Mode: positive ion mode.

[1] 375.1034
123.0442 ... 32 <C7H7O2+> | 152.0320 ... 13 <C5H7NNaO3+> | 169.0583 ... 20 <C5H10N2NaO3+> | 177.0544 ... 28 <C10H9O3+> | 210.0604 ... 14 | 223.0696 ... 32 | 247.0432 ... 21 <C8H16NaO3S2+> | 311.1040 ... 90 <C12H20N2NaO4S+ (loss of CH4OS)> | 329.1032 ... 12 | 375.1011 ... 100 <C13H24N2NaO5S2+ (precursor)>
-> Ion C13H24N2NaO5S2+, likely [M+Na]+ of C13H24N2O5S2; structure open. A better scan would help confirm this. (p = 0.71). Retention time: 0.6 min.

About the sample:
Organism: Homo sapiens
Mass spectrometer: Q Exactive
Preparation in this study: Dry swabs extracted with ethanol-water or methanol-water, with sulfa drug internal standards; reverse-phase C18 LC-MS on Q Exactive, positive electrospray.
Extract: ethanol-water (1:1)
Time: day 11
Method: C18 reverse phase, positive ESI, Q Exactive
Clinical group: Staphylococcus aureus device infection
Treatment: bacteriophage therapy with antibiotics
Material: skin swab
Project: Bacteriophage
